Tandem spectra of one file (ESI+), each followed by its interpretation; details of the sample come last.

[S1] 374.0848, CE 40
68.8851/3 70.0652/3 73.8922/3 81.0702/3 84.0807/5[C5H10N+] 85.0284/4
86.0963/4[C5H12N+] 110.0711/4 114.0661/7 121.0283/7[C7H5O2+] 130.0653/4 132.1328/3
152.0702/3 178.2259/13 180.1791/4 194.0122/4 198.0525/100[C10H9NNaO2+ (loss of C6H8O6)] 208.0279/4
226.0394/3 234.0074/4 252.0184/5 310.9259/3 321.1398/3
Identity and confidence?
C16H17NNaO8+; most likely C16H17NO8 as [M+Na]+. No structure assigned. This scan alone may not settle the call. (p = 0.88).

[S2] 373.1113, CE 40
57.9839/6 70.0653/8 83.9758/20 84.0810/9 101.9865/7 103.9478/7
118.8801/6 128.0027/3 143.8317/4 153.0341/32 160.9885/16 163.0281/6
168.0334/6 171.0447/33[C11H7O2+] 171.8610/3 174.9858/6[C3H4NaO7+ (loss of C11H18O3)] 177.0545/6[C10H9O3+ (loss of C4H13NaO7)] 190.9813/22
197.0789/100[C8H14NaO4+ (loss of C6H8O6)] 197.1286/23 202.8185/6 208.9922/8[C5H5O9+ (loss of C9H17NaO)] 215.0213/6 215.0769/27[C6H15O8+ (loss of C8H7NaO2)]
218.0014/5 221.0600/13 228.1871/6 233.0329/8 233.0873/11 253.1811/6
255.0651/9 313.0539/8[C11H14NaO9+ (loss of C3H8O)] 320.1560/5 320.7437/5 331.0643/24[C11H16NaO10+ (loss of C3H6)]
What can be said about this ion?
C14H22NaO10+; most likely C14H22O10 as [M+Na]+. No structure assigned. This scan alone may not settle the call. (p = 0.91).

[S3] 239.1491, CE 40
56.9649/7 67.0542/3 70.0651/3 74.0600/3 85.0285/2 89.0599/100[C4H9O2+ (loss of C6H14O4)]
91.0542/4[C7H7+ (loss of C3H16O6)] 92.0575/4 102.0548/2 105.0698/2 109.0647/2 114.0660/2
120.0031/2 121.0284/3 131.0490/5 133.0856/3 134.0962/3 137.0593/3
146.9963/2 155.0490/5 178.2276/3 194.0125/4 198.0237/2 212.0227/4
215.9831/4 215.9974/3
What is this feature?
[M+H]+ of C10H22O6; a weak lead is pentaethylene glycol, OCCOCCOCCOCCOCCO or something close to it. Likely class: Organooxygen compounds. (p = 0.62).
Structure candidates for C10H22O6 [M+H]+, most likely first: pentaethylene glycol, OCCOCCOCCOCCOCCO: 0.43; not listed: 0.57

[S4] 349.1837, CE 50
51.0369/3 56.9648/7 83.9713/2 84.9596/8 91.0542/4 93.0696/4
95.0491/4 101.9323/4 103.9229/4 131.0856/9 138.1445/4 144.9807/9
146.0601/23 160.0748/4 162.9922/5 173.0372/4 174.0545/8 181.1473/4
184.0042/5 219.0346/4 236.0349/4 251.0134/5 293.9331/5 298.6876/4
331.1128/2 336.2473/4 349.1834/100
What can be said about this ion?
Best ion formula, uncertain: C14H30NaO8+. Another ion of the same compound would help confirm this.

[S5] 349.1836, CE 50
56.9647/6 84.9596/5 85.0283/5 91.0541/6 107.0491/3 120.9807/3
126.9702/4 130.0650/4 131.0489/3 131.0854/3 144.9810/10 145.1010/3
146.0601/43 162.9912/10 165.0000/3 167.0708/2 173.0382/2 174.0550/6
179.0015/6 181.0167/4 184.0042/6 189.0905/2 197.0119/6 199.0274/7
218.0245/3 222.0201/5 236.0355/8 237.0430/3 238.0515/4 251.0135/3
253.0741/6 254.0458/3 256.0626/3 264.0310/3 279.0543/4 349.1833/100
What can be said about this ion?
Best ion formula, uncertain: C14H30NaO8+. Another ion of the same compound would help confirm this.

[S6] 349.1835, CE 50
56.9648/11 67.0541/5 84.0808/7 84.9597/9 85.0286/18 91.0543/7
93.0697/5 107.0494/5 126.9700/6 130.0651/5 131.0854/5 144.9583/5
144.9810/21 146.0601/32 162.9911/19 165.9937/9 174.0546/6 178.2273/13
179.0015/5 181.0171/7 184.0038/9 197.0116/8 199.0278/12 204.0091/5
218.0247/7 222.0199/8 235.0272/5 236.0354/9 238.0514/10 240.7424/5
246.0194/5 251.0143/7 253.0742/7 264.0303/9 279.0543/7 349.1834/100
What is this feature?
By mass alone: 131.0854 C10H11+, 130.0651 C9H8N+, 107.0494 C7H7O+, 93.0697 C7H9+, 91.0543 C7H7+, 85.0286 C4H5O2+, 84.0808 C5H10N+, 67.0541 C5H7+. Possible markers: 130.0651 (indole methylene), 91.0543 (benzyl or tropylium), 84.0808 (lysine or pipecolate immonium).

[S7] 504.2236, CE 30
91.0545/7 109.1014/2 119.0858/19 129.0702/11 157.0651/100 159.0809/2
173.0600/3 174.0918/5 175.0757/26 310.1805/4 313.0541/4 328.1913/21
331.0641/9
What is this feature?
Losses from the precursor: C6H8O6 to 328.1913. Formula candidates: C26H34NO9+ (85% of fragment height). If C26H34NO9+: peaks explained: 328.1913 C20H26NO3+, 175.0757 C11H11O2+, 174.0918 C11H12NO+, 157.0651 C11H9O+, 129.0702 C10H9+, 119.0858 C9H11+, 91.0545 C7H7+.

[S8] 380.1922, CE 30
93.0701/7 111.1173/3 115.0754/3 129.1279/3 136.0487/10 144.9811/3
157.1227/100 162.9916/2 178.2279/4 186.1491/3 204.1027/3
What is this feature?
Formula candidates: C16H30NO9+ (58% of fragment height). If right, neutral C16H26O9, [M+NH4]+. If C16H30NO9+: assigned ions: 157.1227 C9H17O2+, 93.0701 C7H9+.

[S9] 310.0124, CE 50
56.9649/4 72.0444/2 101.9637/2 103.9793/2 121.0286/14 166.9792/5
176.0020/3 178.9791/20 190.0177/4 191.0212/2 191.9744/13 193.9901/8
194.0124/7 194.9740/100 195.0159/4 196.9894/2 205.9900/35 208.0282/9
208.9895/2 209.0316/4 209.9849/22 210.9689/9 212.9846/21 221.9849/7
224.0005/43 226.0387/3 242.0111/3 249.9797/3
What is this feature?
Likely metal adduct ion. (p = 0.63).

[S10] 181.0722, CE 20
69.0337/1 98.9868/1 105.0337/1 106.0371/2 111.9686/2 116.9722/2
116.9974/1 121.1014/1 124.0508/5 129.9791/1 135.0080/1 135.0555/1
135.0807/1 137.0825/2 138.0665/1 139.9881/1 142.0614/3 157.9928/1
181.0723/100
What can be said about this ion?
C7H9N4O2+; most likely C7H8N4O2 as [M+H]+. No structure assigned.

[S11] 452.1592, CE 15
181.0861/3 199.0969/7[C10H15O4+] 259.1002/38[C12H19O4S+ (loss of C6H11NO6)] 276.1266/100[C12H22NO4S+ (loss of C6H8O6)] 435.1320/3 452.1587/72[C18H30NO10S+ precursor]
What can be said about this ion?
Best ion formula, uncertain: C18H30NO10S+. (p = 0.51).

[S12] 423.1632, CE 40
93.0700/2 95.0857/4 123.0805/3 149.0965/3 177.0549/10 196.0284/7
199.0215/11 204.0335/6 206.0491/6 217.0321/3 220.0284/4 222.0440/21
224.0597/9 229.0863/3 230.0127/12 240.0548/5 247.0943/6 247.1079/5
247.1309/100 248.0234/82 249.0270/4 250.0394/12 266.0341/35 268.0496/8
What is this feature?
C19H28NaO9+; most likely C19H28O9 as [M+Na]+. No structure assigned.

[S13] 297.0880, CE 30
56.9646/2 57.0697/2 67.0540/2 70.0649/2 81.0697/4 84.0807/5[C5H10N+]
84.9595/3 85.0282/4 93.0697/2 95.0854/5[C7H11+] 121.0283/4[C7H5O2+ (loss of C4H13N2NaO2S)] 130.0496/3
136.0616/15[C4H10NO4+ (loss of C7H8NNaS)] 138.0524/7[C5H9NNaO2+ (loss of C6H9NO2S)] 140.1068/2 172.0402/4 186.9225/2 188.0228/3
200.0351/100[C6H11NNaO3S+ (loss of C5H7NO)] 201.0385/4 204.9331/2 214.9176/5 232.9281/5 232.9768/13
233.9849/18 236.0230/2 250.9875/4 251.9950/4 254.0406/3 256.2635/6
269.0930/4[C10H18N2NaO3S+ (loss of CO)] 274.0037/3 297.0880/87[C11H18N2NaO4S+ precursor]
Which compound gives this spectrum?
C11H18N2NaO4S+; most likely C11H18N2O4S as [M+Na]+. No structure assigned. This scan alone may not settle the call. (p = 0.92).
Structure candidates for C11H18N2O4S [M+Na]+, most likely first: CSCCC(NC=O)C(=O)N1CCCC1C(=O)O (in silico): 0.20; not listed: 0.80

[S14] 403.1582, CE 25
72.0808/3 191.1069/5[C12H15O2+] 227.1257/100[C10H20NaO4+ (loss of C6H8O6)] 288.2034/4 317.0615/5 403.1576/7[C16H28NaO10+ precursor]
Best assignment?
C16H28NaO10+; most likely C16H28O10 as [M+Na]+. No structure assigned. (p = 0.87).

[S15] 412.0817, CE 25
92.0498/5[C6H6N+] 99.0556/23[C4H7N2O+] 108.0447/8[C6H6NO+] 111.0556/18[C5H7N2O+] 140.0168/2 156.0117/100[C6H6NO2S+]
165.0663/2 177.0662/12[C9H9N2O2+] 193.0612/3 195.0767/3 221.0560/3 239.0668/5[C10H11N2O5+ (loss of C6H7NO3S)]
254.0598/13[C10H12N3O3S+ (loss of C6H6O5)] 314.0333/8[C12H12NO7S+ (loss of C4H6N2O)] 412.0818/10[C16H18N3O8S+ precursor]
Identity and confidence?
C16H18N3O8S+; most likely C16H17N3O8S as [M+H]+. No structure assigned. (p = 0.76).
Structure candidates, most likely first: Cc1cc(N(C2=CC(O)C(O)C(C(=O)O)O2)S(=O)(=O)c2ccc(N)cc2)no1 as [M+H]+ (in silico): 0.10; Cc1cc(N(C2OC(C(=O)O)C(O)C(O)C2O)S(=O)(=O)c2ccc(N)cc2)no1 as [M+H-H2O]+: 0.08; not listed: 0.82

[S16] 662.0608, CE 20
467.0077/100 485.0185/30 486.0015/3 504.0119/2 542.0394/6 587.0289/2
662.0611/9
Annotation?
Formula candidates: C20H25NO22P+ (94% of fragment height).

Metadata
Species named by the depositors: Homo sapiens
Project: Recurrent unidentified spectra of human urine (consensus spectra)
